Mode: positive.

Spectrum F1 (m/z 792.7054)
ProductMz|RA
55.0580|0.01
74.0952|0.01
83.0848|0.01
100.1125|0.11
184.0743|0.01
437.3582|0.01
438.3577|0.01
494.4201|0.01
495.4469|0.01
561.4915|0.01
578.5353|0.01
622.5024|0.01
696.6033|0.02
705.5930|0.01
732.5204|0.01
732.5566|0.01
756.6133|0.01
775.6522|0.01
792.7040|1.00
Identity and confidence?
Ion formula probably C49H94NO6+. (p = 0.78). Retention 549 s.
Peak formulas, by exact mass: 83.0848: C6H11+; 438.3577: C26H48NO4+; 494.4201: C30H56NO4+; 561.4915: C36H65O4+; 622.5024: C37H68NO6+; 696.6033: C46H80O4+•; 792.7040: C49H94NO6+ precursor

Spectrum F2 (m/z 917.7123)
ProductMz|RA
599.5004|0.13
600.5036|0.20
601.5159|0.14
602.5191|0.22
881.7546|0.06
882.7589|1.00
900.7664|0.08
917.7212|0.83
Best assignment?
Ion formula probably C57H98NaO7+. This ion alone may not settle the call. Retention 550 s.

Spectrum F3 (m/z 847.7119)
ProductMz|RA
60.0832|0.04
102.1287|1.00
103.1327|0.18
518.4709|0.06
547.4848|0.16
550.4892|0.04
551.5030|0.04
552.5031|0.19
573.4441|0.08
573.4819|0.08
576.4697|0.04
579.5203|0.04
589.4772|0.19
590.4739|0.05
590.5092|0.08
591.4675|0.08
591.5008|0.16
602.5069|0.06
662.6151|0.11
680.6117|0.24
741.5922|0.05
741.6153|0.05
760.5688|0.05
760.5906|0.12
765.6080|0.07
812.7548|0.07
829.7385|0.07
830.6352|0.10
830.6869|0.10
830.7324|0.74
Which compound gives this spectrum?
Losses from the precursor: NH3 to 830.6869. By mass alone: 102.1287 C6H16N+. Retention 555 s.

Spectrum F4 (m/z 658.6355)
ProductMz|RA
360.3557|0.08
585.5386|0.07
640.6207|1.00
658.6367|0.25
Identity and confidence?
Tentative formulas, best first: C40H84NO5+ 0.23. Retention 556 s.

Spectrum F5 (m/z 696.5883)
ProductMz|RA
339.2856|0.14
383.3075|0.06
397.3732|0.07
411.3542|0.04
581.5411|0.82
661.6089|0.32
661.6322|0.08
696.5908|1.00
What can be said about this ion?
Ion formula C45H78NO4+; adduct and structure open. Likely class: Steroids and steroid derivatives. A better scan would help confirm this. (p = 0.94). Retention 557 s.

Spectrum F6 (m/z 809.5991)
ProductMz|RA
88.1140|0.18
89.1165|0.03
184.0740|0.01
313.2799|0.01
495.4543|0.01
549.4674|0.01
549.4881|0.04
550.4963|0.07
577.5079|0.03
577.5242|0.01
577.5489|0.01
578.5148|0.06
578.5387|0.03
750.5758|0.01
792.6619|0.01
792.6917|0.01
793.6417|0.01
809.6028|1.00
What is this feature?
Ion formula probably C49H86KO6+. This ion alone may not settle the call. Retention 564 s.

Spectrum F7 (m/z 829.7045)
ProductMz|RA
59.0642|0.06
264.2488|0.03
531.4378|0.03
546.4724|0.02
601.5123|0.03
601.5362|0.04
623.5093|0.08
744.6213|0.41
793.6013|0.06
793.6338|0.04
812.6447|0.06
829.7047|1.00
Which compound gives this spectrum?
Ion formula probably C51H93N2O6+. This ion alone may not settle the call. Retention 565 s.

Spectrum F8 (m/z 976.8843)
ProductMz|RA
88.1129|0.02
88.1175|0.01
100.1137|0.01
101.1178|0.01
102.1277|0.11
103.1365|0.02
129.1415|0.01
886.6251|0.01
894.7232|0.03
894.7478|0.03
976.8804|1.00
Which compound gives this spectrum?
By mass alone: 102.1277 C6H16N+, 88.1129 C5H14N+. Retention 566 s.

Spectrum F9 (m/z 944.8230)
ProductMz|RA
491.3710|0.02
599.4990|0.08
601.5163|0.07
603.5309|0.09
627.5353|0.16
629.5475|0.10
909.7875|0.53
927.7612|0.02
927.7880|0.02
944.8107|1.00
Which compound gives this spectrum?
Ion formula probably C59H110NO7+. Retention 571 s.
Peak formulas, by exact mass: 601.5163: C39H69O4+; 627.5353: C41H71O4+; 629.5475: C41H73O4+; 909.7875: C59H105O6+

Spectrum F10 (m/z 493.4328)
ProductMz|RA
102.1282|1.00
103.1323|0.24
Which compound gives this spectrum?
By mass alone: 102.1282 C6H16N+. Tentative formulas, best first: C30H57N2O3+ 0.11. Retention 572 s.

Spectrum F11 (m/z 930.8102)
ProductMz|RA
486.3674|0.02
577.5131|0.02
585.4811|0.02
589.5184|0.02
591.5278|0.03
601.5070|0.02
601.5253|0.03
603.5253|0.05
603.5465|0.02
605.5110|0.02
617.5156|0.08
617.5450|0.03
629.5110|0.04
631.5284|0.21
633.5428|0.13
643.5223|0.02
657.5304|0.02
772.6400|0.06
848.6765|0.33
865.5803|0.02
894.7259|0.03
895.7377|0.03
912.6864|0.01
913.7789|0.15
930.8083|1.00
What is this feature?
Ion formula probably C58H108NO7+. This ion alone may not settle the call. Retention 584 s.

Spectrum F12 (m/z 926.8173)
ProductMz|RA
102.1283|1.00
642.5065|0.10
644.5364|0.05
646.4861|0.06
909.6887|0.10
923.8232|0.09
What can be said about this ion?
Ion formula probably C59H108NO6+. (p = 0.81). Retention 586 s.
Peak formulas, by exact mass: 642.5065: C40H68NO5+

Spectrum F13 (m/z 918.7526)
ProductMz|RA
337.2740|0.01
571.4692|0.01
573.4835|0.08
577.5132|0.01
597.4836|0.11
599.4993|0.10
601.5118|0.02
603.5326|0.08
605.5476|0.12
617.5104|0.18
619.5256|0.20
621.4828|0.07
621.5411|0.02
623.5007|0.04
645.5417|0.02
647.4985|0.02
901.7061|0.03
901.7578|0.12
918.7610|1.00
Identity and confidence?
Ion formula C59H100NO6+; adduct and structure open. A better scan would help confirm this. Retention 589 s.

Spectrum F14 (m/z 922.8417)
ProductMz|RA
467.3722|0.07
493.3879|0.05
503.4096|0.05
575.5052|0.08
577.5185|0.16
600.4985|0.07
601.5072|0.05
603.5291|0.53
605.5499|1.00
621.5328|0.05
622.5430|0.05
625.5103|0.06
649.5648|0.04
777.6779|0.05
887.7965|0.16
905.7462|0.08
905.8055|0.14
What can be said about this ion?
Ion C57H112NO7+, likely [M+NH4]+ of C57H108O7; structure open. Likely class: Glycerolipids. (p = 0.94). Retention 591 s.
Peak formulas, by exact mass: 467.3722: C28H51O5+; 493.3879: C30H53O5+; 503.4096: C32H55O4+; 577.5185: C37H69O4+; 601.5072: C35H69O7+; 605.5499: C39H73O4+; 622.5430: C38H72NO5+

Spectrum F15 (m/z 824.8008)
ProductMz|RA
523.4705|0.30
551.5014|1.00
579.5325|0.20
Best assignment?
Ion formula probably C52H106NO5+. Some main peaks are unassigned, so the spectrum may be mixed. Retention 630 s.

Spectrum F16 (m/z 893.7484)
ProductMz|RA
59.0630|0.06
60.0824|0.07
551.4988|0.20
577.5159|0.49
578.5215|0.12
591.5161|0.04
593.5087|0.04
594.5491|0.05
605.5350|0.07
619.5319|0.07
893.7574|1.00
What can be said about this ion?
Ion formula probably C56H102NaO6+. Retention 631 s.
Peak formulas, by exact mass: 551.4988: C33H68NaO4+; 591.5161: C39H68NaO2+; 593.5087: C35H70NaO5+; 893.7574: C56H102NaO6+ precursor

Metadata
Method: QTOF positive mode
Run type: pooled QC
Title: Metabolomics Workbench ST000777 - GNPS - Metabolic Adaptations to Chronic and Acute Exercise in Overweight Adults (ATX-Study) preliminary data
